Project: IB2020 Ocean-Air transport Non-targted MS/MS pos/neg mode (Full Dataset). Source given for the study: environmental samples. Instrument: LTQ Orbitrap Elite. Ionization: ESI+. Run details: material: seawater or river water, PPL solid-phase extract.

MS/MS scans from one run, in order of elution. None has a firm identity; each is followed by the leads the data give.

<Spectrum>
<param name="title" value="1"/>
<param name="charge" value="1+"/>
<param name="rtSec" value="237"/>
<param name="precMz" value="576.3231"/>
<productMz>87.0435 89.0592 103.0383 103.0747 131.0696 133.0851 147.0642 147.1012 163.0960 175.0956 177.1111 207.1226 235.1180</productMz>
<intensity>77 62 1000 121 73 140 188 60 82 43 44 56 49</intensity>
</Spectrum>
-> Likely formula C24H46O14 ([M+NH4]+, ion C24H50NO14+). Class: Carboxylic acids and derivatives. Confidence 0.83.
Peak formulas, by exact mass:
  m/z 87.0435 C4H7O2+
  m/z 89.0592 C4H9O2+
  m/z 103.0383 C4H7O3+
  m/z 103.0747 C5H11O2+
  m/z 131.0696 C6H11O3+
  m/z 133.0851 C6H13O3+
  m/z 147.0642 C6H11O4+
  m/z 147.1012 C7H15O3+
  m/z 163.0960 C7H15O4+
  m/z 175.0956 C8H15O4+
  m/z 177.1111 C8H17O4+
  m/z 207.1226 C9H19O5+
Chance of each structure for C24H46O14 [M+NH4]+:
  27% COC(=O)CCOCCOCCOCCOCCOCCOCCOCCOCCOCCOCC(=O)O
  14% O=CCOCCOCCOCCOCCOCCOCCOCCOCCOCCOCCOCC(=O)O
  14% CC(=O)OCCOCCOCCOCCOCCOCCOCCOCCOCCOCCOCC(=O)O
  4% COC(=O)COCCOCCOCCOCCOCCOCCOCCOCCOCCOCC(=O)OC
  41% other

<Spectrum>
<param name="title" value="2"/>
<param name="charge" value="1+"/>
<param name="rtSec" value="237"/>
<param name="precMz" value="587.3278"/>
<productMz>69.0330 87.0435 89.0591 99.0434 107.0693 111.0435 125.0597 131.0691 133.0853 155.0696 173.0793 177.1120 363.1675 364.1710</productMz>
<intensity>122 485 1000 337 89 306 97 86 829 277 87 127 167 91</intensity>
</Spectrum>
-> Likely formula C26H50O14 ([M+H]+, ion C26H51O14+). Confidence 0.89.
Peak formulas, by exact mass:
  m/z 69.0330 C4H5O+
  m/z 87.0435 C4H7O2+
  m/z 89.0591 C4H9O2+
  m/z 99.0434 C5H7O2+
  m/z 107.0693 C4H11O3+
  m/z 111.0435 C6H7O2+
  m/z 125.0597 C7H9O2+
  m/z 131.0691 C6H11O3+
  m/z 133.0853 C6H13O3+
  m/z 155.0696 C8H11O3+
  m/z 173.0793 C8H13O4+
  m/z 177.1120 C8H17O4+
Chance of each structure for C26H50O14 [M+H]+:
  9% OCCOCCOCCOCCOCCOC1COC2C(OCCOCCOCCOCCOCCO)COC12 (in silico)
  4% O=C(CCCCC(=O)OCCOCCOCCOCCOCCO)OCCOCCOCCOCCOCCO (in silico)
  87% other

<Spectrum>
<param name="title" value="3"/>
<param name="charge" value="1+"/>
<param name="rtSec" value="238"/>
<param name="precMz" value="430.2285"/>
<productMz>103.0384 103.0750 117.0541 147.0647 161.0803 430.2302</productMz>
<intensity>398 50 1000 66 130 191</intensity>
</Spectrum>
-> Likely COC(=O)COCCOCCOCCOCCOCCOCCOCC(=O)O (C17H32O11, [M+NH4]+). Confidence 0.72.
Peak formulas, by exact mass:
  m/z 103.0384 C4H7O3+
  m/z 103.0750 C5H11O2+
  m/z 117.0541 C5H9O3+ (piece *CCOCC(=O)OC)
  m/z 147.0647 C6H11O4+
  m/z 161.0803 C7H13O4+ (piece *CCOCCOCC(=O)OC)
  m/z 430.2302 precursor
Chance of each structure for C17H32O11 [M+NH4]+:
  72% COC(=O)COCCOCCOCCOCCOCCOCCOCC(=O)O
  28% other

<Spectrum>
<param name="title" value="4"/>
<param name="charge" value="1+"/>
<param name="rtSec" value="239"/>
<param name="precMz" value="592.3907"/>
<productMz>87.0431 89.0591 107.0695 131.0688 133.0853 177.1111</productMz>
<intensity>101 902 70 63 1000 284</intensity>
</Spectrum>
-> Likely formula C26H54O13 ([M+NH4]+, ion C26H58NO13+). Class: Organooxygen compounds. Confidence 0.75.
Peak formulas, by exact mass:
  m/z 87.0431 C4H7O2+
  m/z 89.0591 C4H9O2+
  m/z 107.0695 C4H11O3+
  m/z 131.0688 C6H11O3+
  m/z 133.0853 C6H13O3+
  m/z 177.1111 C8H17O4+
Chance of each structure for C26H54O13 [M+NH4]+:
  43% CCOCCOCCOCCOCCOCCOCCOCCOCCOCCOCCOCCOCCO
  5% OCCOCCOCCOCCOCCOCCCCOCCOCCOCCOCCOCCOCCO
  52% other

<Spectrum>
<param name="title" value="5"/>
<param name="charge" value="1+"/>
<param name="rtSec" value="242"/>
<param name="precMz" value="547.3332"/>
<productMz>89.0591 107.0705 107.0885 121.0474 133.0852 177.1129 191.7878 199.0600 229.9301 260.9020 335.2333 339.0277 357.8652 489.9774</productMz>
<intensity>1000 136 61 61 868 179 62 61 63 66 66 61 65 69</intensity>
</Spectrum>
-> Likely dodecaethylene glycol, OCCOCCOCCOCCOCCOCCOCCOCCOCCOCCOCCOCCO (C24H50O13, [M+H]+). A better scan would help confirm this. Confidence 0.77.
Peak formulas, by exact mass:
  m/z 89.0591 C4H9O2+ (piece *CCOCCO)
  m/z 107.0705 C4H11O3+ (piece *OCCOCCO)
  m/z 133.0852 C6H13O3+ (piece *CCOCCOCCO)
  m/z 199.0600 C9H11O5+
Chance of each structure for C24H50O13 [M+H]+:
  77% dodecaethylene glycol, OCCOCCOCCOCCOCCOCCOCCOCCOCCOCCOCCOCCO
  23% other

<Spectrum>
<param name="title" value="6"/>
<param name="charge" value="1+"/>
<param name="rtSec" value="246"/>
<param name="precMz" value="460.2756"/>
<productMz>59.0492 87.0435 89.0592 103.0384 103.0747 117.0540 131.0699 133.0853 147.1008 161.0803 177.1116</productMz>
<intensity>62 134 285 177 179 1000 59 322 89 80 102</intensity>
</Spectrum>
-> Likely COC(=O)COCCOCCOCCOCCOCCOCCOCCOCCO (C19H38O11, [M+NH4]+). Class: Carboxylic acids and derivatives. Confidence 0.71.
Peak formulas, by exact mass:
  m/z 59.0492 C3H7O+
  m/z 87.0435 C4H7O2+
  m/z 89.0592 C4H9O2+ (piece *CCOCCO)
  m/z 103.0384 C4H7O3+
  m/z 103.0747 C5H11O2+
  m/z 117.0540 C5H9O3+
  m/z 131.0699 C6H11O3+
  m/z 133.0853 C6H13O3+ (piece *CCOCCOCCO)
  m/z 147.1008 C7H15O3+
  m/z 161.0803 C7H13O4+
  m/z 177.1116 C8H17O4+ (piece *CCOCCOCCOCCO)
Chance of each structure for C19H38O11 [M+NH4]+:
  71% COC(=O)COCCOCCOCCOCCOCCOCCOCCOCCO
  5% O=C(O)CCOCCOCCOCCOCCOCCOCCOCCOCCO
  24% other

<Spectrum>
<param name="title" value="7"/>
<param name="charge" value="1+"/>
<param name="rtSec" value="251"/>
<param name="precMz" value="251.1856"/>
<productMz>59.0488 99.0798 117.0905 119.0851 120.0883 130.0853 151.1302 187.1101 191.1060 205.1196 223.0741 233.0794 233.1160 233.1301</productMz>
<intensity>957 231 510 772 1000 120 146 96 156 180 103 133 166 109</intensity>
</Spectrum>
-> Fragments with one fitting formula: 117.0905 C6H13O2+, 59.0488 C3H7O+.

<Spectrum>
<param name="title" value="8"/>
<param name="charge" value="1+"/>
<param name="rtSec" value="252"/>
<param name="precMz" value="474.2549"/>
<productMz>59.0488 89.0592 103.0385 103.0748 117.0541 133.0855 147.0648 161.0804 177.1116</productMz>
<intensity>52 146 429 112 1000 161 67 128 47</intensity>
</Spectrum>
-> Likely COC(=O)COCCOCCOCCOCCOCCOCCOCCOCC(=O)O (C19H36O12, [M+NH4]+). Confidence 0.72.
Peak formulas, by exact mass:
  m/z 59.0488 C3H7O+
  m/z 89.0592 C4H9O2+
  m/z 103.0385 C4H7O3+
  m/z 103.0748 C5H11O2+
  m/z 117.0541 C5H9O3+ (piece *CCOCC(=O)OC)
  m/z 133.0855 C6H13O3+
  m/z 147.0648 C6H11O4+
  m/z 161.0804 C7H13O4+ (piece *CCOCCOCC(=O)OC)
  m/z 177.1116 C8H17O4+
Chance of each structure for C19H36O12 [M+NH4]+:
  72% COC(=O)COCCOCCOCCOCCOCCOCCOCCOCC(=O)O
  28% other

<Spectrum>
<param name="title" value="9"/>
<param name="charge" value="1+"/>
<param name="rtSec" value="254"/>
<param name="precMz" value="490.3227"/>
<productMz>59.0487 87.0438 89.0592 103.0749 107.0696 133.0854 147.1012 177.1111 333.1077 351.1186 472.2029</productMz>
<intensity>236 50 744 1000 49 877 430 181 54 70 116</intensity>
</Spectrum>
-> Likely COCCOCCOCCOCCOCCOCCOCCOCCOCCOCCO (C21H44O11, [M+NH4]+). Confidence 0.74.
Peak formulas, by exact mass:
  m/z 59.0487 C3H7O+
  m/z 87.0438 C4H7O2+
  m/z 89.0592 C4H9O2+
  m/z 103.0749 C5H11O2+ (piece *CCOCCOC)
  m/z 107.0696 C4H11O3+ (piece *OCCOCCO)
  m/z 133.0854 C6H13O3+
  m/z 147.1012 C7H15O3+ (piece *CCOCCOCCOC)
  m/z 177.1111 C8H17O4+
Chance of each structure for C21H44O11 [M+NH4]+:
  74% COCCOCCOCCOCCOCCOCCOCCOCCOCCOCCO
  26% other

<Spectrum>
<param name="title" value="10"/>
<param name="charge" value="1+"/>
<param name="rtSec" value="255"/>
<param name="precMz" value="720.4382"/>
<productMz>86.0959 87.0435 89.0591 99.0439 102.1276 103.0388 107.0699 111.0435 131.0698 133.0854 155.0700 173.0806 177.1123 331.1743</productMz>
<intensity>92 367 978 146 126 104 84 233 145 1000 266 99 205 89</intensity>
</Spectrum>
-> Fragments with one fitting formula: 155.0700 C8H11O3+, 133.0854 C6H13O3+, 131.0698 C6H11O3+, 111.0435 C6H7O2+, 107.0699 C4H11O3+, 103.0388 C4H7O3+, 102.1276 C6H16N+, 99.0439 C5H7O2+, 89.0591 C4H9O2+, 87.0435 C4H7O2+, 86.0959 C5H12N+. Commonly read as 133.0854 (polyethylene glycol unit), 89.0591 (polyethylene glycol unit), though other structures fit.

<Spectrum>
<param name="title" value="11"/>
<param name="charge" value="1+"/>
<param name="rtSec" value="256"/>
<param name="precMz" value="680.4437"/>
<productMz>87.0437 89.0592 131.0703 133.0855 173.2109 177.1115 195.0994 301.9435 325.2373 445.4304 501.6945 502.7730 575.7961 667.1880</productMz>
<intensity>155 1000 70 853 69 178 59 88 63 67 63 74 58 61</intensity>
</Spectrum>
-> [M+NH4]+ of C30H62O15; a weak lead is OCCOCCOCCOCCOCCOCCOCCCCOCCOCCOCCOCCOCCOCCOCCO or something close to it. Class: Organooxygen compounds. Confidence 0.52.
Peak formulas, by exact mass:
  m/z 87.0437 C4H7O2+
  m/z 89.0592 C4H9O2+
  m/z 131.0703 C6H11O3+
  m/z 133.0855 C6H13O3+
  m/z 177.1115 C8H17O4+
  m/z 325.2373 C19H33O4+
Chance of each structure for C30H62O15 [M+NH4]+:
  30% CCOCCOCCOCCOCCOCCOCCOCCOCCOCCOCCOCCOCCOCCOCCO
  17% OCCOCCOCCOCCOCCOCCOCCCCOCCOCCOCCOCCOCCOCCOCCO
  53% other

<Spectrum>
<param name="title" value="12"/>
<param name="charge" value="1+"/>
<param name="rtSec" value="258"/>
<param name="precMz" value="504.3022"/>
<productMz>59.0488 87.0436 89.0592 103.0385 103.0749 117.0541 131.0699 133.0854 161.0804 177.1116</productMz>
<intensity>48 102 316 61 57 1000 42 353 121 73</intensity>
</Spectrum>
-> Likely COC(=O)COCCOCCOCCOCCOCCOCCOCCOCCOCCO (C21H42O12, [M+NH4]+). Class: Carboxylic acids and derivatives. Confidence 0.79.
Peak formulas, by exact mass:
  m/z 59.0488 C3H7O+
  m/z 87.0436 C4H7O2+
  m/z 89.0592 C4H9O2+ (piece *CCOCCO)
  m/z 103.0385 C4H7O3+
  m/z 103.0749 C5H11O2+
  m/z 117.0541 C5H9O3+
  m/z 131.0699 C6H11O3+
  m/z 133.0854 C6H13O3+ (piece *CCOCCOCCO)
  m/z 161.0804 C7H13O4+
  m/z 177.1116 C8H17O4+ (piece *CCOCCOCCOCCO)
Chance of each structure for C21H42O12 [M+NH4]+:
  79% COC(=O)COCCOCCOCCOCCOCCOCCOCCOCCOCCO
  21% other

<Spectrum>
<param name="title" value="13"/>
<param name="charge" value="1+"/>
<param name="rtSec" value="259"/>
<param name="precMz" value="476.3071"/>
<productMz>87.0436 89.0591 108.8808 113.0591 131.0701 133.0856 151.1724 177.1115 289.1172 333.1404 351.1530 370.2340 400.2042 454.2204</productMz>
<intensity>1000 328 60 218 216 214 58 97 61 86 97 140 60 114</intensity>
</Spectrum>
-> Likely decaethylene glycol, OCCOCCOCCOCCOCCOCCOCCOCCOCCOCCO (C20H42O11, [M+NH4]+). Confidence 0.82.
Peak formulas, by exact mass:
  m/z 87.0436 C4H7O2+
  m/z 89.0591 C4H9O2+ (piece *CCOCCO)
  m/z 113.0591 C6H9O2+
  m/z 131.0701 C6H11O3+
  m/z 133.0856 C6H13O3+ (piece *CCOCCOCCO)
  m/z 177.1115 C8H17O4+ (piece *CCOCCOCCOCCO)
Chance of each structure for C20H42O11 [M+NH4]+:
  82% decaethylene glycol, OCCOCCOCCOCCOCCOCCOCCOCCOCCOCCO
  18% other

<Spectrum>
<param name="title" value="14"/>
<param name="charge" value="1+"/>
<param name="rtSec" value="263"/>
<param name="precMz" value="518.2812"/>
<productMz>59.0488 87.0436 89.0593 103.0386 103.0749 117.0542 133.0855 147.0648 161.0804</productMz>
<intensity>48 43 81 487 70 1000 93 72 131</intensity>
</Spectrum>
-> Tentatively COC(=O)COCCOCCOCCOCCOCCOCCOCCOCCOCC(=O)O (C21H40O13, [M+NH4]+). Confidence 0.67.
Peak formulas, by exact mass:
  m/z 59.0488 C3H7O+
  m/z 87.0436 C4H7O2+
  m/z 89.0593 C4H9O2+
  m/z 103.0386 C4H7O3+
  m/z 103.0749 C5H11O2+
  m/z 117.0542 C5H9O3+
  m/z 133.0855 C6H13O3+
  m/z 147.0648 C6H11O4+
  m/z 161.0804 C7H13O4+
Chance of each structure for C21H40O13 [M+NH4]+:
  67% COC(=O)COCCOCCOCCOCCOCCOCCOCCOCCOCC(=O)O
  33% other

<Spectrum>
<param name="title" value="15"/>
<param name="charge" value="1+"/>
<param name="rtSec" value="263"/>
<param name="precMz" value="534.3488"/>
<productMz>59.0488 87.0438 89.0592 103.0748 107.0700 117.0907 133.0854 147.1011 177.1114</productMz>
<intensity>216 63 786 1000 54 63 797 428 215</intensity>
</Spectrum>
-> Likely COCCOCCOCCOCCOCCOCCOCCOCCOCCOCCOCCO (C23H48O12, [M+NH4]+). Confidence 0.72.
Peak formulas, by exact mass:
  m/z 59.0488 C3H7O+
  m/z 87.0438 C4H7O2+
  m/z 89.0592 C4H9O2+
  m/z 103.0748 C5H11O2+ (piece *CCOCCOC)
  m/z 107.0700 C4H11O3+ (piece *OCCOCCO)
  m/z 117.0907 C6H13O2+
  m/z 133.0854 C6H13O3+
  m/z 147.1011 C7H15O3+ (piece *CCOCCOCCOC)
  m/z 177.1114 C8H17O4+
Chance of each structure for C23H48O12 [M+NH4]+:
  72% COCCOCCOCCOCCOCCOCCOCCOCCOCCOCCOCCO
  28% other

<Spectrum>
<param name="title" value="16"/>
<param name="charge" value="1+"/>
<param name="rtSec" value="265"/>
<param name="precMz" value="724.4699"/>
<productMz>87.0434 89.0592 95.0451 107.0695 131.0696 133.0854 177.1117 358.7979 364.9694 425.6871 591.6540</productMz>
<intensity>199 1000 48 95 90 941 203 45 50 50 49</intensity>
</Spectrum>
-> Tentative composition C32H70NO16+. Confidence 0.59.
Peak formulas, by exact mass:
  m/z 87.0434 C4H7O2+
  m/z 89.0592 C4H9O2+
  m/z 107.0695 C4H11O3+
  m/z 131.0696 C6H11O3+
  m/z 133.0854 C6H13O3+
  m/z 177.1117 C8H17O4+
Chance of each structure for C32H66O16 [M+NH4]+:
  11% OCCOCCOCCOCCOCCOCCOCCOCCCCOCCOCCOCCOCCOCCOCCOCCO (in silico)
  4% CCOCCOCCOCCOCCOCCOCCOCCOCCOCCOCCOCCOCCOCCOCCOCCO
  85% other

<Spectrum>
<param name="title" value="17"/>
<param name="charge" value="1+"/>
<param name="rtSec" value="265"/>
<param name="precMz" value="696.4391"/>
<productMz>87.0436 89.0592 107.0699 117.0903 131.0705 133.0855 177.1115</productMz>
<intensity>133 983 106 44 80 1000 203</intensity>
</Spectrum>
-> Likely HO-PEG15-OH, OCCOCCOCCOCCOCCOCCOCCOCCOCCOCCOCCOCCOCCOCCOCCO (C30H62O16, [M+NH4]+). Confidence 0.88.
Peak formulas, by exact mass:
  m/z 87.0436 C4H7O2+
  m/z 89.0592 C4H9O2+ (piece *CCOCCO)
  m/z 107.0699 C4H11O3+ (piece *OCCOCCO)
  m/z 117.0903 C6H13O2+
  m/z 131.0705 C6H11O3+
  m/z 133.0855 C6H13O3+ (piece *CCOCCOCCO)
  m/z 177.1115 C8H17O4+ (piece *CCOCCOCCOCCO)
Chance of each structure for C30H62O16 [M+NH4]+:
  88% HO-PEG15-OH, OCCOCCOCCOCCOCCOCCOCCOCCOCCOCCOCCOCCOCCOCCOCCO
  12% other

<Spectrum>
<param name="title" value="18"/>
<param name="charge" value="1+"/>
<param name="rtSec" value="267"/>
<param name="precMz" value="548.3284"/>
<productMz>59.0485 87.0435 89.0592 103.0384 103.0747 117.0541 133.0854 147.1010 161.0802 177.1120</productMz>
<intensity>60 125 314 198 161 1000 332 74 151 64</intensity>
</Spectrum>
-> Likely COC(=O)COCCOCCOCCOCCOCCOCCOCCOCCOCCOCCO (C23H46O13, [M+NH4]+). Class: Carboxylic acids and derivatives. Confidence 0.71.
Peak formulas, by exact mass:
  m/z 59.0485 C3H7O+
  m/z 87.0435 C4H7O2+
  m/z 89.0592 C4H9O2+ (piece *CCOCCO)
  m/z 103.0384 C4H7O3+
  m/z 103.0747 C5H11O2+
  m/z 117.0541 C5H9O3+
  m/z 133.0854 C6H13O3+ (piece *CCOCCOCCO)
  m/z 147.1010 C7H15O3+
  m/z 161.0802 C7H13O4+
  m/z 177.1120 C8H17O4+ (piece *CCOCCOCCOCCO)
Chance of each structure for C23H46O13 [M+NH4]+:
  71% COC(=O)COCCOCCOCCOCCOCCOCCOCCOCCOCCOCCO
  4% O=C(O)CCOCCOCCOCCOCCOCCOCCOCCOCCOCCOCCO
  25% other

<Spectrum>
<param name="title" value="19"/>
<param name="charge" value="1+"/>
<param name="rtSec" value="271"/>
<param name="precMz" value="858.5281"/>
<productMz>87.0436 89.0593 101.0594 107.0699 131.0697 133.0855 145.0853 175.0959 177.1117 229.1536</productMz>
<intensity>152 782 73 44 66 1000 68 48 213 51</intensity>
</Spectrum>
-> Tentative composition C37H80NO20+. Confidence 0.69.
Peak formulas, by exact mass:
  m/z 87.0436 C4H7O2+
  m/z 89.0593 C4H9O2+
  m/z 101.0594 C5H9O2+
  m/z 107.0699 C4H11O3+
  m/z 131.0697 C6H11O3+
  m/z 133.0855 C6H13O3+
  m/z 145.0853 C7H13O3+
  m/z 175.0959 C8H15O4+
  m/z 177.1117 C8H17O4+

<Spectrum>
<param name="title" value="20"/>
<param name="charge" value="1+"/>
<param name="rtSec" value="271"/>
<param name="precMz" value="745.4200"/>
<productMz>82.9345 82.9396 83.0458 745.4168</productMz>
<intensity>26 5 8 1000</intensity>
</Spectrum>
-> Tentative composition C32H66NaO17+. Another ion of the same compound would help confirm this.

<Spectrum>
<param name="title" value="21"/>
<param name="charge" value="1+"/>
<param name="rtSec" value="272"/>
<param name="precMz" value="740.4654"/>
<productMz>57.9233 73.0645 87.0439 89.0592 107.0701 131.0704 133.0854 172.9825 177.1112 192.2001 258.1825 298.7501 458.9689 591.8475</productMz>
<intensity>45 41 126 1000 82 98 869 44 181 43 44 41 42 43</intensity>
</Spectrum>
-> Likely HO-PEG16-OH, OCCOCCOCCOCCOCCOCCOCCOCCOCCOCCOCCOCCOCCOCCOCCOCCO (C32H66O17, [M+NH4]+). Confidence 0.82.
Peak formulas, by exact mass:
  m/z 73.0645 C4H9O+
  m/z 87.0439 C4H7O2+
  m/z 89.0592 C4H9O2+ (piece *CCOCCO)
  m/z 107.0701 C4H11O3+ (piece *OCCOCCO)
  m/z 131.0704 C6H11O3+
  m/z 133.0854 C6H13O3+ (piece *CCOCCOCCO)
  m/z 177.1112 C8H17O4+ (piece *CCOCCOCCOCCO)
Chance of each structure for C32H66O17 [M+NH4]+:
  82% HO-PEG16-OH, OCCOCCOCCOCCOCCOCCOCCOCCOCCOCCOCCOCCOCCOCCOCCOCCO
  18% other

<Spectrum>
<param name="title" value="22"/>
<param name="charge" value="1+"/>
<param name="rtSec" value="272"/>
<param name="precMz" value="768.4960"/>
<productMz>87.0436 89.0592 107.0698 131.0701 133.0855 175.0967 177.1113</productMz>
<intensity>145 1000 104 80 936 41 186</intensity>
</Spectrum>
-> Likely formula C34H70O17 ([M+NH4]+, ion C34H74NO17+). Confidence 0.89.
Peak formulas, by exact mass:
  m/z 87.0436 C4H7O2+
  m/z 89.0592 C4H9O2+
  m/z 107.0698 C4H11O3+
  m/z 131.0701 C6H11O3+
  m/z 133.0855 C6H13O3+
  m/z 175.0967 C8H15O4+
  m/z 177.1113 C8H17O4+
Chance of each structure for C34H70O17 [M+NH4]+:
  7% CCC(CO)(COCCOCCOCCOCCOCCOCCOCCO)COCCOCCOCCOCCOCCOCCOCCO (in silico)
  4% CCC(COCCOCCOCCOCCO)(COCCOCCOCCOCCOCCO)COCCOCCOCCOCCOCCO (in silico)
  89% other

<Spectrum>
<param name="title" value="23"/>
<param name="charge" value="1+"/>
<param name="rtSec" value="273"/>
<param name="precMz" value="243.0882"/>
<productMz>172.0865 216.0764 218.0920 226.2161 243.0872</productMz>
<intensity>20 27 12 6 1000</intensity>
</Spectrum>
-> Tentatively lumichrome, Cc1cc2nc3[nH]c(=O)[nH]c(=O)c3nc2cc1C (C12H10N4O2, [M+H]+). Class: Pteridines and derivatives. Confidence 0.60.
Peak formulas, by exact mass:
  m/z 172.0865 C10H10N3+
  m/z 216.0764 C11H10N3O2+
  m/z 243.0872 precursor
Chance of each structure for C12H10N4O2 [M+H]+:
  60% lumichrome, Cc1cc2nc3[nH]c(=O)[nH]c(=O)c3nc2cc1C
  7% Cc1cc(C)c2nc3c(=O)[nH][nH]c(=O)c3nc2c1
  7% 9,10-dimethylbenzo[g]pteridine-2,4-dione, Cc1cccc2nc3c(=O)[nH]c(=O)nc-3n(C)c12
  26% other

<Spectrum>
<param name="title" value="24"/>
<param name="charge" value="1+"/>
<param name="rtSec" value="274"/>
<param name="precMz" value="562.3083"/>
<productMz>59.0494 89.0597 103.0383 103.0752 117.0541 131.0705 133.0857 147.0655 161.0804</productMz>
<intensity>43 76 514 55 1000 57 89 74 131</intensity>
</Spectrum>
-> Tentatively COC(=O)COCCOCCOCCOCCOCCOCCOCCOCCOCCOCC(=O)O (C23H44O14, [M+NH4]+). Confidence 0.63.
Peak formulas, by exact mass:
  m/z 59.0494 C3H7O+
  m/z 89.0597 C4H9O2+
  m/z 103.0383 C4H7O3+
  m/z 103.0752 C5H11O2+
  m/z 117.0541 C5H9O3+
  m/z 131.0705 C6H11O3+
  m/z 133.0857 C6H13O3+
  m/z 147.0655 C6H11O4+
  m/z 161.0804 C7H13O4+
Chance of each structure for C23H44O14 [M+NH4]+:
  63% COC(=O)COCCOCCOCCOCCOCCOCCOCCOCCOCCOCC(=O)O
  37% other

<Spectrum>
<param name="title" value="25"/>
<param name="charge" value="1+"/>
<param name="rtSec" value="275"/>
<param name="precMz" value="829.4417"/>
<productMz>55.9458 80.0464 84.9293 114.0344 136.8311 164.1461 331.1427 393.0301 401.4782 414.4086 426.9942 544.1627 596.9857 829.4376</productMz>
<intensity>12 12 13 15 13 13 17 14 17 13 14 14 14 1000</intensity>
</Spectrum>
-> Tentative composition C36H70NaO19+. A better scan would help confirm this.

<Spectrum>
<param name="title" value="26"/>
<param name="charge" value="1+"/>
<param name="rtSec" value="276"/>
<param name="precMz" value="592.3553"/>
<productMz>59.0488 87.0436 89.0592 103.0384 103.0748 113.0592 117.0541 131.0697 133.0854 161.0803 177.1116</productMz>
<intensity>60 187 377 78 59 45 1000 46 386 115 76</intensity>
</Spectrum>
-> Likely COC(=O)COCCOCCOCCOCCOCCOCCOCCOCCOCCOCCOCCO (C25H50O14, [M+NH4]+). Confidence 0.73.
Peak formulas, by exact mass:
  m/z 59.0488 C3H7O+
  m/z 87.0436 C4H7O2+
  m/z 89.0592 C4H9O2+ (piece *CCOCCO)
  m/z 103.0384 C4H7O3+
  m/z 103.0748 C5H11O2+
  m/z 113.0592 C6H9O2+
  m/z 117.0541 C5H9O3+
  m/z 131.0697 C6H11O3+
  m/z 133.0854 C6H13O3+ (piece *CCOCCOCCO)
  m/z 161.0803 C7H13O4+
  m/z 177.1116 C8H17O4+ (piece *CCOCCOCCOCCO)
Chance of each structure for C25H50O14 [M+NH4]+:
  73% COC(=O)COCCOCCOCCOCCOCCOCCOCCOCCOCCOCCOCCO
  27% other

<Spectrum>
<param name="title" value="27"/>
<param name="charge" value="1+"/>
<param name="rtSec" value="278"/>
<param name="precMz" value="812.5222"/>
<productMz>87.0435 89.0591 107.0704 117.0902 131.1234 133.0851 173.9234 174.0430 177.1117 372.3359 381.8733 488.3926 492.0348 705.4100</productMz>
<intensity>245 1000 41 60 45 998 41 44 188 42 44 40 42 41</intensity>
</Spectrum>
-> Likely formula C36H74O18 ([M+NH4]+, ion C36H78NO18+). Confidence 0.86.
Peak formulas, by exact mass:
  m/z 87.0435 C4H7O2+
  m/z 89.0591 C4H9O2+
  m/z 107.0704 C4H11O3+
  m/z 117.0902 C6H13O2+
  m/z 133.0851 C6H13O3+
  m/z 177.1117 C8H17O4+
Chance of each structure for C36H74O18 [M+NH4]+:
  30% CCC(COCCOCCOCCOCCOCCO)(COCCOCCOCCOCCOCCO)COCCOCCOCCOCCOCCO
  5% CCC(COCCOCCOCCOCCO)(COCCOCCOCCOCCO)COCCOCCOCCOCCOCCOCCOCCO (in silico)
  4% CCC(CO)(COCCOCCOCCOCCOCCOCCOCCO)COCCOCCOCCOCCOCCOCCOCCOCCO (in silico)
  61% other

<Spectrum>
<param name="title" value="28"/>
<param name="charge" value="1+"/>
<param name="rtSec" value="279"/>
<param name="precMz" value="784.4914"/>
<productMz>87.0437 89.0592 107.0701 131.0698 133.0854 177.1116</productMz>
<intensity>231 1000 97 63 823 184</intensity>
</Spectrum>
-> Likely HO-PEG17-OH, OCCOCCOCCOCCOCCOCCOCCOCCOCCOCCOCCOCCOCCOCCOCCOCCOCCO (C34H70O18, [M+NH4]+). Class: Organooxygen compounds. Confidence 0.86.
Peak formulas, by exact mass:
  m/z 87.0437 C4H7O2+
  m/z 89.0592 C4H9O2+ (piece *CCOCCO)
  m/z 107.0701 C4H11O3+ (piece *OCCOCCO)
  m/z 131.0698 C6H11O3+
  m/z 133.0854 C6H13O3+ (piece *CCOCCOCCO)
  m/z 177.1116 C8H17O4+ (piece *CCOCCOCCOCCO)
Chance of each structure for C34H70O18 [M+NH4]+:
  86% HO-PEG17-OH, OCCOCCOCCOCCOCCOCCOCCOCCOCCOCCOCCOCCOCCOCCOCCOCCOCCO
  14% other

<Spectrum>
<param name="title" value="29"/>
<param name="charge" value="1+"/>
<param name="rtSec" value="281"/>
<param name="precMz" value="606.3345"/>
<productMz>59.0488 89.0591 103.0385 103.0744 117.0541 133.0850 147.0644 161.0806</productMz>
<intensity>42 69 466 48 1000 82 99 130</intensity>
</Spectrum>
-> Likely COC(=O)COCCOCCOCCOCCOCCOCCOCCOCCOCCOCCOCC(=O)O (C25H48O15, [M+NH4]+). Class: Carboxylic acids and derivatives. Confidence 0.70.
Peak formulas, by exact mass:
  m/z 59.0488 C3H7O+
  m/z 89.0591 C4H9O2+
  m/z 103.0385 C4H7O3+
  m/z 103.0744 C5H11O2+
  m/z 117.0541 C5H9O3+ (piece *CCOCC(=O)OC)
  m/z 133.0850 C6H13O3+
  m/z 147.0644 C6H11O4+
  m/z 161.0806 C7H13O4+ (piece *CCOCCOCC(=O)OC)
Chance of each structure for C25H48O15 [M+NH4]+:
  70% COC(=O)COCCOCCOCCOCCOCCOCCOCCOCCOCCOCCOCC(=O)O
  30% other
